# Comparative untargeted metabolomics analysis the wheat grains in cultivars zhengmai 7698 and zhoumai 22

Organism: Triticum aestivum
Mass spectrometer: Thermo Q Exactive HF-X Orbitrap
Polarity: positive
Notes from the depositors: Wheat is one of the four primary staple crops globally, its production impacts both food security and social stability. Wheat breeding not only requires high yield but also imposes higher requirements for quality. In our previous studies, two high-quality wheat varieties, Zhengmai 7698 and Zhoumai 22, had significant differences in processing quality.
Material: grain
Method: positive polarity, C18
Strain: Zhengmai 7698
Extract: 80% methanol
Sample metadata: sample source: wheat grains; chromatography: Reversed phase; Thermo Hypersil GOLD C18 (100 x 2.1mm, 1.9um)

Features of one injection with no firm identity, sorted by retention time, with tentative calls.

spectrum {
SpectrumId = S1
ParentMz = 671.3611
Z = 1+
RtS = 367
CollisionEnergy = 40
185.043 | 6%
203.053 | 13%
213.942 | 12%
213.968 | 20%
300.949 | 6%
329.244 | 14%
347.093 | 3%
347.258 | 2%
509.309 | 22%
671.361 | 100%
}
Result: C32H56NaO13+; most likely C32H56O13 as [M+Na]+. No structure assigned.

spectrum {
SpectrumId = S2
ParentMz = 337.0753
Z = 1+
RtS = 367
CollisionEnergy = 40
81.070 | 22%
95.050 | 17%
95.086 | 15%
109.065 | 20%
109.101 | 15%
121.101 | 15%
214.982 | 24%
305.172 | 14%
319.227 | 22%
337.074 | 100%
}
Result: Fragments with one fitting formula: 121.101 C9H13+, 109.101 C8H13+, 109.065 C7H9O+, 95.086 C7H11+, 95.050 C6H7O+, 81.070 C6H9+. No confident formula. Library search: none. The spectrum may be mixed.

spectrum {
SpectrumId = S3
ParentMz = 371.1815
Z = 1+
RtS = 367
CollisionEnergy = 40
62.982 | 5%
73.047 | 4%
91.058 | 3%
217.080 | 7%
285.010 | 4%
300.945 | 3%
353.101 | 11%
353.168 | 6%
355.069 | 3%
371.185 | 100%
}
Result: No confident formula. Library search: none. The spectrum may be mixed.

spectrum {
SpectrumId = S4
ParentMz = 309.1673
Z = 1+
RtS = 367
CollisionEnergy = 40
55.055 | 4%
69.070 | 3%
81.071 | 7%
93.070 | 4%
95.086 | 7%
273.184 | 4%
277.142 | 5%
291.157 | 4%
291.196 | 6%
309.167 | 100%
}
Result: C15H26NaO5+; most likely C15H26O5 as [M+Na]+. No structure assigned. The spectrum may be mixed.
Fragment ions: 55.055 C4H7+; 69.070 C5H9+; 81.071 C6H9+; 93.070 C7H9+; 95.086 C7H11+; 277.142 C14H22NaO4+ (CH4O lost); 291.157 C15H24NaO4+ (H2O lost); 309.167 C15H26NaO5+ (precursor)

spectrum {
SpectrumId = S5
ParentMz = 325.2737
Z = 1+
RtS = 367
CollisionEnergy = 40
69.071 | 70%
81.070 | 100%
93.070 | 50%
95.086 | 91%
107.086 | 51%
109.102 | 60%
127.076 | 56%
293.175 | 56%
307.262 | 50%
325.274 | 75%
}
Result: Fragments with one fitting formula: 127.076 C7H11O2+, 109.102 C8H13+, 107.086 C8H11+, 95.086 C7H11+, 93.070 C7H9+, 81.070 C6H9+, 69.071 C5H9+. No confident formula. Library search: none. The spectrum may be mixed.

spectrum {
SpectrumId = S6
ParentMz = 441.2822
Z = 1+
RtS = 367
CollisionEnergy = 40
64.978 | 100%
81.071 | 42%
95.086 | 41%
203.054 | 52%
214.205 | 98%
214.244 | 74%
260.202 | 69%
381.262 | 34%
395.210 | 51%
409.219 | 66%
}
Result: Mass differences fit C2H4O2 to 381.262. Fragments with one fitting formula: 95.086 C7H11+, 81.071 C6H9+. No confident formula. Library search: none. The spectrum may be mixed.

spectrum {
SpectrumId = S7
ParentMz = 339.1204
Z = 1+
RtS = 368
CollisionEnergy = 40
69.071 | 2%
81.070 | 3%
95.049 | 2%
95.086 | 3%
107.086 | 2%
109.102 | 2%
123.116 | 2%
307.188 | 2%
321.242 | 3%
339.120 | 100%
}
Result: C18H20NaO5+; most likely C18H20O5 as [M+Na]+. No structure assigned.
Fragment ions: 69.071 C5H9+; 81.070 C6H9+; 95.049 C6H7O+; 95.086 C7H11+; 107.086 C8H11+; 109.102 C8H13+; 123.116 C9H15+; 339.120 C18H20NaO5+ (precursor)

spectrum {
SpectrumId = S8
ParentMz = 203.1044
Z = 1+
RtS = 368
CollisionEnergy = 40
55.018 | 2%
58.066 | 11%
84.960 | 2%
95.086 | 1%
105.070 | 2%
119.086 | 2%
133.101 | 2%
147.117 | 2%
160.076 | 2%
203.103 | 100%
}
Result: Fragments with one fitting formula: 147.117 C11H15+, 133.101 C10H13+, 119.086 C9H11+, 105.070 C8H9+, 95.086 C7H11+, 58.066 C3H8N+, 55.018 C3H3O+. No confident formula. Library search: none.
